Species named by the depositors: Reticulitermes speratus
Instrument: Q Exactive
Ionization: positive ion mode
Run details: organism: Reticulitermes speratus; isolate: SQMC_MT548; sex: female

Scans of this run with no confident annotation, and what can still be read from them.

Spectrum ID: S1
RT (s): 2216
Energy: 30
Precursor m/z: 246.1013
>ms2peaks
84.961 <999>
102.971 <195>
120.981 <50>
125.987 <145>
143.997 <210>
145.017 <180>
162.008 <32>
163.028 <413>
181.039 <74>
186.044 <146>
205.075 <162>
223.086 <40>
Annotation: Likely calcium adduct ion: CaC9H20NO4+. (p = 0.85)

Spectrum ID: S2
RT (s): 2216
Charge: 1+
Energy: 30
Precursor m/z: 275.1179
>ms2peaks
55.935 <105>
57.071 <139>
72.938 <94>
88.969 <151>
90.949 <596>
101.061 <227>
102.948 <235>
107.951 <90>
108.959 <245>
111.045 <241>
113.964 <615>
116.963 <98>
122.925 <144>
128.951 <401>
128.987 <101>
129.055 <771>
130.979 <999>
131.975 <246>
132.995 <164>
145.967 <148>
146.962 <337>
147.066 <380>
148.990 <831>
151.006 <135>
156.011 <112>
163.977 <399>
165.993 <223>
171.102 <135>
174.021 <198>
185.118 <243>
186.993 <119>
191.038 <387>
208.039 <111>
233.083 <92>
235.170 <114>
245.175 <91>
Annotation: Likely iron adduct ion: FeC11H25NO3+. (p = 0.91)

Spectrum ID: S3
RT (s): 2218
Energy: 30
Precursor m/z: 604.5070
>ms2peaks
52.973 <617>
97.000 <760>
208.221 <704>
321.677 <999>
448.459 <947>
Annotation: Composition C36H71KNO3+; not identified further. This ion alone may not settle the call. Some main peaks are unassigned, so the spectrum may be mixed.

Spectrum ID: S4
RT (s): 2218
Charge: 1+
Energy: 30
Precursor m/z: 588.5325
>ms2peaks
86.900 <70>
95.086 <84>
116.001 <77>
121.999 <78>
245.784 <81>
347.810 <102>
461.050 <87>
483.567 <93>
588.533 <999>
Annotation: Composition C36H71NNaO3+; not identified further. This ion alone may not settle the call.

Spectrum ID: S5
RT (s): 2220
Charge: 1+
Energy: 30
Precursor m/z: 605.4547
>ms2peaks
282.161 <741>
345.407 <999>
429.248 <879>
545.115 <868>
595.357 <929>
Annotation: Composition C35H66KO5+; not identified further. This ion alone may not settle the call. Some main peaks are unassigned, so the spectrum may be mixed.

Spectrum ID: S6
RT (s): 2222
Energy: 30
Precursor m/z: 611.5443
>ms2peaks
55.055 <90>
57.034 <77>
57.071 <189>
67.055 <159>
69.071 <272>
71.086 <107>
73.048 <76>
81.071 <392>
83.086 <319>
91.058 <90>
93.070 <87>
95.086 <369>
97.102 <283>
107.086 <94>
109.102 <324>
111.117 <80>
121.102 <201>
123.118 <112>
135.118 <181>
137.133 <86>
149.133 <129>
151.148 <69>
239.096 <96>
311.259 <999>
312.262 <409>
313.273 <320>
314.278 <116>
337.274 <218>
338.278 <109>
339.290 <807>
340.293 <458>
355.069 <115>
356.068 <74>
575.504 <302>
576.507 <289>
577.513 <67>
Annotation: Tentative composition C37H72NO5+.

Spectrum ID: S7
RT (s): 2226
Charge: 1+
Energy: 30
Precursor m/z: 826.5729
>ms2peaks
61.995 <181>
86.097 <473> <C5H12N+>
162.956 <999> <C2H5KO4P+>
166.823 <168>
172.896 <165>
184.075 <165>
355.123 <178>
514.128 <198>
529.357 <180>
537.461 <214>
Annotation: Likely the lipid PC 36:1 (C44H86NO8P, [M+K]+). This ion alone may not settle the call. (p = 0.84)

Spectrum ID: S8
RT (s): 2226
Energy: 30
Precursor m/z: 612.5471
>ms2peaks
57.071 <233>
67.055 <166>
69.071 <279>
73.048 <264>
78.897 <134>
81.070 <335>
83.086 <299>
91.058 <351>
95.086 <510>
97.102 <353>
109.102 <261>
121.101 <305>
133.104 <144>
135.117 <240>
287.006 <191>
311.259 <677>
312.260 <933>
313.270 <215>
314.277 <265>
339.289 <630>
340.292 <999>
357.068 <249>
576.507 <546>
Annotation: Tentative composition C37H72NO5+. What was isolated is the M+2 isotope of that ion. The spectrum may be mixed.
